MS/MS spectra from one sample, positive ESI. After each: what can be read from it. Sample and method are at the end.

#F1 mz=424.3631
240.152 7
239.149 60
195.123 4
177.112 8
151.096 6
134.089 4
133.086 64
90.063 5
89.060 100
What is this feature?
Likely Laureth-5, CCCCCCCCCCCCOCCOCCOCCOCCOCCO or a close isomer (C22H46O6, [M+NH4]+). Likely class: Organooxygen compounds. (p = 0.78). RT = 5.9 min.
Ranked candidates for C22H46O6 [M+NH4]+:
- Laureth-5, CCCCCCCCCCCCOCCOCCOCCOCCOCCO: 0.49
- CCCCCCCCCCC(C)OCCOCCOCCOCCOCCO: 0.17
- CCCCCCCCCC(CC)OCCOCCOCCOCCOCCO: 0.09
- CCCCCCCC(CCCC)OCCOCCOCCOCCOCCO: 0.04
- none of these: 0.21
Annotated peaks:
- 239.149: C10H23O6+
- 151.096: C6H15O4+

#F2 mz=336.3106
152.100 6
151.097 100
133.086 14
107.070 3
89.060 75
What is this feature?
Likely Triethylene Glycol Monododecyl Ether, CCCCCCCCCCCCOCCOCCOCCO or a close isomer (C18H38O4, [M+NH4]+). Likely class: Organooxygen compounds. (p = 0.78). RT = 6.0 min.
Ranked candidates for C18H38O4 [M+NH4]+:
- Triethylene Glycol Monododecyl Ether, CCCCCCCCCCCCOCCOCCOCCO: 0.78
- 2-[2-(2-dodecan-2-yloxyethoxy)ethoxy]ethanol, CCCCCCCCCCC(C)OCCOCCOCCO: 0.05
- 2-[2-(2-dodecan-3-yloxyethoxy)ethoxy]ethanol, CCCCCCCCCC(CC)OCCOCCOCCO: 0.04
- none of these: 0.13
Annotated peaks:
- 151.097: C6H15O4+

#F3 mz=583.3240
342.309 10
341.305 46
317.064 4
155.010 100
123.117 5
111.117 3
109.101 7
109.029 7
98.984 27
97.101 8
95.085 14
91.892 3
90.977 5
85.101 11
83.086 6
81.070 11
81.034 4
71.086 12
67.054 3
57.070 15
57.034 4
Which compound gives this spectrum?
Likely the lipid LPI 18:0 (C27H53O12P, [M+H-H2O]+). (p = 0.80). RT = 6.0 min.
Annotated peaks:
- 341.305: C21H41O3+
- 317.064: C9H18O10P+
- 155.010: C3H8O5P+
- 123.117: C9H15+
- 109.101: C8H13+
- 109.029: C6H5O2+
- 98.984: H4O4P+
- 97.101: C7H13+
- 95.085: C7H11+
- 85.101: C6H13+
- 83.086: C6H11+
- 81.070: C6H9+
- 81.034: C5H5O+
- 71.086: C5H11+
- 57.070: C4H9+

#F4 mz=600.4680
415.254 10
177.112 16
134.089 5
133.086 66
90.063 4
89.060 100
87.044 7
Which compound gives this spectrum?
Likely Polidocanol, CCCCCCCCCCCCOCCOCCOCCOCCOCCOCCOCCOCCOCCO or a close isomer (C30H62O10, [M+NH4]+). Likely class: Organooxygen compounds. (p = 0.86). RT = 5.9 min.
Ranked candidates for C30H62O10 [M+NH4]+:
- Polidocanol, CCCCCCCCCCCCOCCOCCOCCOCCOCCOCCOCCOCCOCCO: 0.86
- none of these: 0.14
Annotated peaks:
- 415.254: C18H39O10+
- 177.112: C8H17O4+
- 133.086: C6H13O3+
- 89.060: C4H9O2+
- 87.044: C4H7O2+

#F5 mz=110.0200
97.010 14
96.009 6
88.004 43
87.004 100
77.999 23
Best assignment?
Reads as magnesium adduct ion (MgC2H4N3O+). This scan alone may not settle the call. (p = 0.89). RT = 6.0 min

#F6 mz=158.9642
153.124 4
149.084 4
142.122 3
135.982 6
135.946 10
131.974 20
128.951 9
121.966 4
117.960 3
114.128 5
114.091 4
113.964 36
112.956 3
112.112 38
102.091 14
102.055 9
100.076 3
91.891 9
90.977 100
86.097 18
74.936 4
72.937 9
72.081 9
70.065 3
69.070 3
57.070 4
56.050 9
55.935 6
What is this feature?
Likely inorganic or metal-containing ion. (p = 0.80). RT = 5.9 min

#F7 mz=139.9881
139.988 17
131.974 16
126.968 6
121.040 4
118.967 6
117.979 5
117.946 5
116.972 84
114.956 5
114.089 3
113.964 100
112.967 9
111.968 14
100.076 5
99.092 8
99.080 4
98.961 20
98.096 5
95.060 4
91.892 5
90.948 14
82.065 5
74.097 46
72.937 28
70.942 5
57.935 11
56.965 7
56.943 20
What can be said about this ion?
Likely inorganic or metal-containing ion. (p = 0.80). RT = 6.0 min

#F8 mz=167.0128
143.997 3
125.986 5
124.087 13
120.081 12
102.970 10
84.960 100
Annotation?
Reads as calcium adduct ion (CaC5H7N2O2+). (p = 0.86). RT = 6.0 min

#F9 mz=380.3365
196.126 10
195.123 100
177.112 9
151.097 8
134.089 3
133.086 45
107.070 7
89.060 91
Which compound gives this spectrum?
Tentatively 3,6,9,12-Tetraoxatetracosan-1-ol, CCCCCCCCCCCCOCCOCCOCCOCCO or a related isomer (C20H42O5, [M+NH4]+). Likely class: Organooxygen compounds. (p = 0.69). RT = 6.0 min.
Ranked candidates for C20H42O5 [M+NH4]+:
- 3,6,9,12-Tetraoxatetracosan-1-ol, CCCCCCCCCCCCOCCOCCOCCOCCO: 0.69
- 2-[2-[2-(2-dodecan-2-yloxyethoxy)ethoxy]ethoxy]ethanol, CCCCCCCCCCC(C)OCCOCCOCCOCCO: 0.09
- 2-[2-[2-(2-dodecan-3-yloxyethoxy)ethoxy]ethoxy]ethanol, CCCCCCCCCC(CC)OCCOCCOCCOCCO: 0.06
- none of these: 0.16
Annotated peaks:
- 195.123: C8H19O5+
- 151.097: C6H15O4+
- 107.070: C4H11O3+

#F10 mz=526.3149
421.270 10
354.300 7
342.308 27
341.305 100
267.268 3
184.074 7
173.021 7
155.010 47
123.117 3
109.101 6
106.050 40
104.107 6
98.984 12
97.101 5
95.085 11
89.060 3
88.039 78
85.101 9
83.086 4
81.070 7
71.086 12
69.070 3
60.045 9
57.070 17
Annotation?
A weak lead: LPS 18:0, C24H48NO9P, [M+H]+. (p = 0.69). RT = 5.9 min.
Annotated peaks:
- 421.270: C21H42O6P+
- 354.300: C21H40NO3+
- 341.305: C21H41O3+
- 184.074: C5H15NO4P+
- 173.021: C3H10O6P+
- 155.010: C3H8O5P+
- 109.101: C8H13+
- 106.050: C3H8NO3+
- 104.107: C5H14NO+
- 98.984: H4O4P+
- 97.101: C7H13+
- 95.085: C7H11+
- 88.039: C3H6NO2+
- 85.101: C6H13+
- 83.086: C6H11+
- 81.070: C6H9+
- 71.086: C5H11+
- 60.045: C2H6NO+
- 57.070: C4H9+

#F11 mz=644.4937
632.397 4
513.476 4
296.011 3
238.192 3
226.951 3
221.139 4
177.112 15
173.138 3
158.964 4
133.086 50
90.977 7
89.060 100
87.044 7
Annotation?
Ion C32H70NO11+, likely [M+NH4]+ of C32H66O11; structure open. Likely class: Organooxygen compounds. (p = 0.86). RT = 5.9 min.
Ranked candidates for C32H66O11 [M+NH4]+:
- CCCCCCCCCCCCOCCOCCOCCOCCOCCOCCOCCOCCOCCOCCO: 0.37
- CC(C)CC(C)CC(CC(C)C)OCCOCCOCCOCCOCCOCCOCCOCCOCCOCCO: 0.06
- CCCCCCCCCCC(C)OCCOCCOCCOCCOCCOCCOCCOCCOCCOCCO (in silico): 0.04
- none of these: 0.53
Annotated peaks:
- 177.112: C8H17O4+
- 133.086: C6H13O3+
- 89.060: C4H9O2+
- 87.044: C4H7O2+

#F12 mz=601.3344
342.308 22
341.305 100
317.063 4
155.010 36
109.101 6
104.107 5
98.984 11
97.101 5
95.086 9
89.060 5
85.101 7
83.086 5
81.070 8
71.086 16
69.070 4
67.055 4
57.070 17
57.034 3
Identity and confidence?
Likely the lipid LPI 18:0 (C27H53O12P, [M+H]+). (p = 0.73). RT = 6.0 min.
Annotated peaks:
- 341.305: C21H41O3+
- 155.010: C3H8O5P+
- 109.101: C8H13+
- 98.984: H4O4P+
- 97.101: C7H13+
- 95.086: C7H11+
- 89.060: C4H9O2+
- 85.101: C6H13+
- 83.086: C6H11+
- 81.070: C6H9+
- 71.086: C5H11+
- 69.070: C5H9+
- 57.070: C4H9+

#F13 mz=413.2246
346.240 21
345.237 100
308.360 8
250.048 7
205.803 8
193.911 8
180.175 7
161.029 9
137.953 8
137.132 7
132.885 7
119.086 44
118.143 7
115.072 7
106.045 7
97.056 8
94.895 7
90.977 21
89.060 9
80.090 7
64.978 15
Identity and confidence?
Fragments with one fitting formula: 137.132 C10H17+, 119.086 C9H11+, 89.060 C4H9O2+. Ranked ion formulas (unconfirmed): C24H33N2O2S+ 0.11. RT = 6.0 min

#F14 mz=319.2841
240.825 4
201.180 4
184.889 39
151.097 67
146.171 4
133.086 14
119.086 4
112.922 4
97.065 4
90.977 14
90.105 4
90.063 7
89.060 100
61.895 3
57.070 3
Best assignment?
Tentatively Triethylene Glycol Monododecyl Ether, CCCCCCCCCCCCOCCOCCOCCO or a related isomer (C18H38O4, [M+H]+). Likely class: Organooxygen compounds. (p = 0.67). RT = 6.0 min.
Ranked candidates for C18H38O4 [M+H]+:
- Triethylene Glycol Monododecyl Ether, CCCCCCCCCCCCOCCOCCOCCO: 0.67
- none of these: 0.33
Annotated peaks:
- 151.097: C6H15O4+
- 119.086: C9H11+

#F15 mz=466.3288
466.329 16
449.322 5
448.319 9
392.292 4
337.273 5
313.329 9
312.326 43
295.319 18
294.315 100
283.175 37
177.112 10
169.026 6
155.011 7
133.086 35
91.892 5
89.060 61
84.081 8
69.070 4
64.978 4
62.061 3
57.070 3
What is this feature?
A weak lead: LPE O-18:1, C23H48NO6P, [M+H]+. (p = 0.62). RT = 6.0 min.
Annotated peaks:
- 466.329: C23H49NO6P+ (precursor)
- 448.319: C23H47NO5P+ (H2O lost)
- 337.273: C21H37O3+
- 312.326: C20H42NO+
- 294.315: C20H40N+
- 169.026: C4H10O5P+
- 155.011: C3H8O5P+
- 84.081: C5H10N+

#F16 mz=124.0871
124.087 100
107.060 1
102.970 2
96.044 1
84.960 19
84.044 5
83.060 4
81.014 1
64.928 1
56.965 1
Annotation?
Tentative composition C6H10N3+. The call may need more than this one scan. RT = 5.9 min

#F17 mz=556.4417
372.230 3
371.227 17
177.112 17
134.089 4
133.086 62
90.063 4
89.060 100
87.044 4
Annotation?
Likely Octaethylene glycol monododecyl ether, CCCCCCCCCCCCOCCOCCOCCOCCOCCOCCOCCOCCO or a close isomer (C28H58O9, [M+NH4]+). Likely class: Organooxygen compounds. (p = 0.74). RT = 5.9 min.
Ranked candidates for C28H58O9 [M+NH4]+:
- Octaethylene glycol monododecyl ether, CCCCCCCCCCCCOCCOCCOCCOCCOCCOCCOCCOCCO: 0.74
- none of these: 0.26
Annotated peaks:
- 371.227: C16H35O9+
- 177.112: C8H17O4+
- 133.086: C6H13O3+
- 89.060: C4H9O2+

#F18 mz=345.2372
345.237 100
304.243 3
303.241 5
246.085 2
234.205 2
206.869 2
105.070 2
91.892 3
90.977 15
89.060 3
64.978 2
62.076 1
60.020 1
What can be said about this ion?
Fragments with one fitting formula: 105.070 C8H9+, 89.060 C4H9O2+. RT = 5.9 min

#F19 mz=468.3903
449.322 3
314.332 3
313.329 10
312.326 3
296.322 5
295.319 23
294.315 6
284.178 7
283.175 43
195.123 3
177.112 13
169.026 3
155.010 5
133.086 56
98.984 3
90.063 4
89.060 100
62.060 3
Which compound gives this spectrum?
Ion C24H54NO7+, likely [M+NH4]+ of C24H50O7; structure open. Likely class: Organooxygen compounds. (p = 0.89). RT = 5.9 min.
Ranked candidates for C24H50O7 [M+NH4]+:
- Hexaethylene glycol monododecyl ether, CCCCCCCCCCCCOCCOCCOCCOCCOCCOCCO: 0.15
- CCCCCCCCCCC(C)OCCOCCOCCOCCOCCOCCO (in silico): 0.05
- CCCCCCCC(CCCC)OCCOCCOCCOCCOCCOCCO: 0.04
- none of these: 0.76
Annotated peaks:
- 283.175: C12H27O7+

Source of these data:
Organism or sample type: Homo sapiens
Mass spectrometer: Q Exactive
Preparation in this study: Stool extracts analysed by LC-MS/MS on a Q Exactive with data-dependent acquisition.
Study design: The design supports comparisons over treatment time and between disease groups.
Material: feces
Clinical group: Crohn's disease
Time: week 0
Data set: Untargeted Metabolomics Samples UCSD
Accession: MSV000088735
